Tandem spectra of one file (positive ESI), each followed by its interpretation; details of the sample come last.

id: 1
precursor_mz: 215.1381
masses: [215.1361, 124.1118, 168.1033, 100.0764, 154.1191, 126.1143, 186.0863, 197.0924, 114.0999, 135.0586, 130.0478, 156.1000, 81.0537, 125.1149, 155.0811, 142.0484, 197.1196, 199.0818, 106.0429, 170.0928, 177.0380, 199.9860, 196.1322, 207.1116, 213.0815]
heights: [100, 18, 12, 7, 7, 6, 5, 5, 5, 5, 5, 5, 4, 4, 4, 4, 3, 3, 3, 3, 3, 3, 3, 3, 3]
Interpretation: Best ion formula, uncertain: C10H19N2O3+. This scan alone may not settle the call. tR 2.3 min.

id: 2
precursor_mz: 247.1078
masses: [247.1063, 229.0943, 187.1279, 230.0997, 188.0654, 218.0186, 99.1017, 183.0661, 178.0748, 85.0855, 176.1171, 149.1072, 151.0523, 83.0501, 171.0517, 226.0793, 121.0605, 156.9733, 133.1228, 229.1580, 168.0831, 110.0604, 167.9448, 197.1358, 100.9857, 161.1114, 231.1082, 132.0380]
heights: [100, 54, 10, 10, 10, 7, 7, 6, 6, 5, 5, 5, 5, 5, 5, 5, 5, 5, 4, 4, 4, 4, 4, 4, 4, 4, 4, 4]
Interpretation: Ion C13H15N2O3+, likely [M+H]+ of C13H14N2O3; structure open. (p = 0.79). tR 2.3 min.
Fragment ions: m/z 247.1063 precursor; m/z 229.0943 C13H13N2O2+ loss of H2O; m/z 183.0661 C12H9NO+•; m/z 151.0523 C12H7+ loss of CH8N2O3; m/z 149.1072 C9H13N2+ loss of C4H2O3; m/z 121.0605 C3H9N2O3+

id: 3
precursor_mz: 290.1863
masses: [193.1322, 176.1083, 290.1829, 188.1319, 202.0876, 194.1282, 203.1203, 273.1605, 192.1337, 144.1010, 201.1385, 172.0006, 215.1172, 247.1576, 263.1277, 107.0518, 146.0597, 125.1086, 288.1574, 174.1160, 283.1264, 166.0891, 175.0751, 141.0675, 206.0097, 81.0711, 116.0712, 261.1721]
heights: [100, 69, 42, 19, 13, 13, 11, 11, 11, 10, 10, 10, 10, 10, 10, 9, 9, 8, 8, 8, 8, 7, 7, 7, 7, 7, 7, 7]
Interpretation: Ion C16H24N3O2+, likely [M+H]+ of C16H23N3O2; structure open. tR 2.3 min.

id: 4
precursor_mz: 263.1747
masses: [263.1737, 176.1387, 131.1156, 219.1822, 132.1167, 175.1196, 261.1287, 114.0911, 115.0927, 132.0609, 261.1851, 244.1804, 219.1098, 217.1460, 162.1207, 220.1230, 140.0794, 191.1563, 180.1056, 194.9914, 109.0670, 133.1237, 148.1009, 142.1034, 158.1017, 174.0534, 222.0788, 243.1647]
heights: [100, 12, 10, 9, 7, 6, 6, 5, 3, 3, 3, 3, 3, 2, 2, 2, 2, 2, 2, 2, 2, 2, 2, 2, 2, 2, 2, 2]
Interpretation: Composition C15H23N2O2+; not identified further. This scan alone may not settle the call. tR 2.3 min.

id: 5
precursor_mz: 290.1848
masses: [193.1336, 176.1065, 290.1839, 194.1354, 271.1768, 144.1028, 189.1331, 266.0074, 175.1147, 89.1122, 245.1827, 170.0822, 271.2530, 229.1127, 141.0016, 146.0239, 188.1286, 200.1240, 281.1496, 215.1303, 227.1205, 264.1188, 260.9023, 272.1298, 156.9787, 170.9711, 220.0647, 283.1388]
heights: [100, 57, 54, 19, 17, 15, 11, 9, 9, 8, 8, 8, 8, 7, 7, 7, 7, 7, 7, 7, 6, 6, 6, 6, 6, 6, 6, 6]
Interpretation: Best ion formula, uncertain: C16H24N3O2+. This scan alone may not settle the call. tR 2.3 min.

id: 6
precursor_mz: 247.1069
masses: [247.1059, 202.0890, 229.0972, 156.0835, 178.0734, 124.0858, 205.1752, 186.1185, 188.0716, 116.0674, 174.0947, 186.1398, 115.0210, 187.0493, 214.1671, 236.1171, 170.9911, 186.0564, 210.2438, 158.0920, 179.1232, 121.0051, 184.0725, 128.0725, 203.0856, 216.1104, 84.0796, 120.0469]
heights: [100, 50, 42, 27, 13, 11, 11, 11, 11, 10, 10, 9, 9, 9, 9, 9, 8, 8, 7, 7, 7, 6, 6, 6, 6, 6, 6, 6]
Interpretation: Best ion formula, uncertain: C13H15N2O3+. tR 2.3 min.

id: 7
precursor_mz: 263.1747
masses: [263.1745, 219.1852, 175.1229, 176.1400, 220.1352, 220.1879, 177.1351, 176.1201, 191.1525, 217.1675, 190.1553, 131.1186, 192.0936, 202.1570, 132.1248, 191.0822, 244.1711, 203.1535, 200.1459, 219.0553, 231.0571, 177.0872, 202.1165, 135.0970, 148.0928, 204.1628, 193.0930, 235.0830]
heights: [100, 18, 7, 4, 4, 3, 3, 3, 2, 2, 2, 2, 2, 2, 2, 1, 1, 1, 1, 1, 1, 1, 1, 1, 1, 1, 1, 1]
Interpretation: Ion C15H23N2O2+, likely [M+H]+ of C15H22N2O2; structure open. tR 2.3 min.

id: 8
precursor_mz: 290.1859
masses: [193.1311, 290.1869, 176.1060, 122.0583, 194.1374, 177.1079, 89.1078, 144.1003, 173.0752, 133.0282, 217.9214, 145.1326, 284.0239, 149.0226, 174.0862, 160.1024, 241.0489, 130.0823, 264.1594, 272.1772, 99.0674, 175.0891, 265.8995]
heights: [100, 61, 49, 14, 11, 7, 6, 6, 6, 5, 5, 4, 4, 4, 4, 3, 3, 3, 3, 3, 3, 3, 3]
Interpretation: Ranked ion formulas (unconfirmed): C16H24N3O2+ (score 0.38, explains 33%). tR 2.3 min.

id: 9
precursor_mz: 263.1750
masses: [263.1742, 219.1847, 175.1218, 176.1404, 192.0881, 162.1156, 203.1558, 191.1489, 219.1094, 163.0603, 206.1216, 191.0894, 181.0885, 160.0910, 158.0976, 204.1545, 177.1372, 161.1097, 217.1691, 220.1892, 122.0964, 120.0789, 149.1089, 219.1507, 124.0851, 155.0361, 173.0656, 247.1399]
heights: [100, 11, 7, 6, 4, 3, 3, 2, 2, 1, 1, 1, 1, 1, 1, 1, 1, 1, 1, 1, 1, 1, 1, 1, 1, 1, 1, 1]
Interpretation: Ion C15H23N2O2+, likely [M+H]+ of C15H22N2O2; structure open. tR 2.3 min.

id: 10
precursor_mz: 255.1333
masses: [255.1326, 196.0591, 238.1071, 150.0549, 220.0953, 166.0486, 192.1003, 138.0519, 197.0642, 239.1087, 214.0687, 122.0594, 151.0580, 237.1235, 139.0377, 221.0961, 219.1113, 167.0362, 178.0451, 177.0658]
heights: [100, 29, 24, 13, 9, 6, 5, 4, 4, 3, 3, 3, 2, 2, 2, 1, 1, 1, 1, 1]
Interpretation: Best ion formula, uncertain: C12H19N2O4+. This scan alone may not settle the call. (p = 0.80). tR 2.3 min.
Fragment ions: m/z 255.1326 precursor; m/z 220.0953 C12H14NO3+ loss of H2O + NH3; m/z 219.1113 C12H15N2O2+ loss of 2 H2O; m/z 196.0591 C9H10NO4+ loss of C3H9N; m/z 192.1003 C11H14NO2+ loss of CH5NO2; m/z 166.0486 C8H8NO3+ loss of C4H11NO; m/z 150.0549 C8H8NO2+; m/z 139.0377 C7H7O3+; m/z 122.0594 C7H8NO+

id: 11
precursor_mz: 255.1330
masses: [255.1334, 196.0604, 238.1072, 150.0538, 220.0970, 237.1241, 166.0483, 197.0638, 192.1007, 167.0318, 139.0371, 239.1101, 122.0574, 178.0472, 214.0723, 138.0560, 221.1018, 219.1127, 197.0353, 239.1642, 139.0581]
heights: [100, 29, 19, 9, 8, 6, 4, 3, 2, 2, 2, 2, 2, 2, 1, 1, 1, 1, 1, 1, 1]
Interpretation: Best ion formula, uncertain: C12H19N2O4+. This scan alone may not settle the call. tR 2.4 min.

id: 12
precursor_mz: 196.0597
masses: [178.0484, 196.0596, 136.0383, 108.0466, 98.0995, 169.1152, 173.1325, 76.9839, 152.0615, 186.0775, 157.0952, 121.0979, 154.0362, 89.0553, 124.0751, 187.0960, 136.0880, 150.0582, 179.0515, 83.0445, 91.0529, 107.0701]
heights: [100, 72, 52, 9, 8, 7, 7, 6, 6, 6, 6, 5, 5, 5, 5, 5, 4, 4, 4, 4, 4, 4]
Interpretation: [M+H]+ of C9H9NO4, probably N-Acetyl Mesalazine, CC(=O)Nc1ccc(O)c(C(=O)O)c1. Class: Benzene and substituted derivatives. This scan alone may not settle the call. (p = 0.75). tR 2.4 min.
Possible structures for C9H9NO4 [M+H]+ (probability): N-Acetyl Mesalazine, CC(=O)Nc1ccc(O)c(C(=O)O)c1 75%; something else 25%
Fragment ions: m/z 196.0596 precursor; m/z 178.0484 C9H8NO3+ loss of H2O; m/z 136.0383 C7H6NO2+ loss of C2H4O2; m/z 124.0751 C7H10NO+ loss of C2O3; m/z 91.0529 C7H7+

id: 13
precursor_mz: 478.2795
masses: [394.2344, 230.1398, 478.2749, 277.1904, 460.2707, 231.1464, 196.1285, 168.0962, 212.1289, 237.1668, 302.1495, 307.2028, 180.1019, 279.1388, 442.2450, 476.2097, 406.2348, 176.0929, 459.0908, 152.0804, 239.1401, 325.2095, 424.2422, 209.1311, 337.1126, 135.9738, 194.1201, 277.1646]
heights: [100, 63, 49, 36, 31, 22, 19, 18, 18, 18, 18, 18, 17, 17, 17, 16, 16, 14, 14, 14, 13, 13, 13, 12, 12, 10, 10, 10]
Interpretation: Fragments with one fitting formula: 152.0804 C7H10N3O+. tR 2.4 min.

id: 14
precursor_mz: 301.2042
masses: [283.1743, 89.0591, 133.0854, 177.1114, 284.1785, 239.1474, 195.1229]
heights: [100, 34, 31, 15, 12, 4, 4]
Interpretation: Fragments with one fitting formula: 89.0591 C4H9O2+. Often a marker: 89.0591 (polyethylene glycol unit); isomers are possible. tR 2.4 min.

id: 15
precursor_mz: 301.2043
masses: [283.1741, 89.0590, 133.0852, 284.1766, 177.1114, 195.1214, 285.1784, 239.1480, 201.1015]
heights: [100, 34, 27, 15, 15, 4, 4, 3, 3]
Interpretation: Fragments with one fitting formula: 89.0590 C4H9O2+. Often a marker: 89.0590 (polyethylene glycol unit); isomers are possible. tR 2.4 min.

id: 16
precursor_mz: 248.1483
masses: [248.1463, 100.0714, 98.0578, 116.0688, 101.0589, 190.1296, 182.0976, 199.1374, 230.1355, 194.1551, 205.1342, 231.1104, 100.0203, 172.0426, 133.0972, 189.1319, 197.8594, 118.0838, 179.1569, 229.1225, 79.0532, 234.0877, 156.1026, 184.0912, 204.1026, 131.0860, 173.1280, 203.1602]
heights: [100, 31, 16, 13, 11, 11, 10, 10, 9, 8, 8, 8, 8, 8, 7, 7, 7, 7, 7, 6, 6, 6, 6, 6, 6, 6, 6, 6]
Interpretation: Best ion formula, uncertain: C11H22NO5+. This scan alone may not settle the call. tR 2.4 min.

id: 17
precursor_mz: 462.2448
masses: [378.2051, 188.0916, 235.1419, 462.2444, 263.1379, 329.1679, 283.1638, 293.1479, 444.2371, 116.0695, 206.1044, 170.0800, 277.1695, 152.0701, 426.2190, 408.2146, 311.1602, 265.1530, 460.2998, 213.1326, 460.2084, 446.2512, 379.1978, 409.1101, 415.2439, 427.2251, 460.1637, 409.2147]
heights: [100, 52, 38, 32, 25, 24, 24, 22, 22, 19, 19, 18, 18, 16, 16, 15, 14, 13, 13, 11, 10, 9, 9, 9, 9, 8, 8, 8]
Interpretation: Best ion formula, uncertain: C20H36N3O9+. This scan alone may not settle the call. tR 2.4 min.

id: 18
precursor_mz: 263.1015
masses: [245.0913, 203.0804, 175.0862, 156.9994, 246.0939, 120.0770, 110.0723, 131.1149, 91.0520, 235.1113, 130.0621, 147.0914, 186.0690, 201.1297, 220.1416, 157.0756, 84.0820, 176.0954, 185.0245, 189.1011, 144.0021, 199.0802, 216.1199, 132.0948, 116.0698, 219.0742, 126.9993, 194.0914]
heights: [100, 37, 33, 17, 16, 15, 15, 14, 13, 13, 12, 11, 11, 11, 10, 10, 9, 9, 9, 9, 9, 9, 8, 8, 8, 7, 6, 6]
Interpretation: Best ion formula, uncertain: C13H15N2O4+. (p = 0.59). tR 2.4 min.
Fragment ions: m/z 245.0913 C13H13N2O3+ loss of H2O; m/z 219.0742 C11H11N2O3+ loss of C2H4O; m/z 203.0804 C11H11N2O2+ loss of C2H4O2; m/z 189.1011 C11H13N2O+ loss of C2H2O3; m/z 175.0862 C10H11N2O+ loss of C3H4O3; m/z 157.0756 C10H9N2+; m/z 147.0914 C9H11N2+; m/z 116.0698 C5H10NO2+

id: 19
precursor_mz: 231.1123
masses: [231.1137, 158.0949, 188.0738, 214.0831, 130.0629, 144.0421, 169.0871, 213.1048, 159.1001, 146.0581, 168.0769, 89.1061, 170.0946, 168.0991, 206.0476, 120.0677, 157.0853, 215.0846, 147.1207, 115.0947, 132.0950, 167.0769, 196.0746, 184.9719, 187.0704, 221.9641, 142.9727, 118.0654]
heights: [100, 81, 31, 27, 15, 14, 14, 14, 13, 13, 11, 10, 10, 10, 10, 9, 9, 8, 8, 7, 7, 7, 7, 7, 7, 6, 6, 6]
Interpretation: Fragments with one fitting formula: 170.0946 C12H12N+, 158.0949 C11H12N+, 89.1061 C4H13N2+. tR 2.5 min.

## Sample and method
Organism or sample type: Homo sapiens
Acquired on: maXis
Study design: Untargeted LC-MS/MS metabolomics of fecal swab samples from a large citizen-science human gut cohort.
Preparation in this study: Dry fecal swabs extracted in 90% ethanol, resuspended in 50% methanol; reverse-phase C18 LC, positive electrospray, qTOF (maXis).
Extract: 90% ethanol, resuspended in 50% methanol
Clinical group: unhealthy (not otherwise specified)
Material: feces
Project: AmericanGut3K dataset
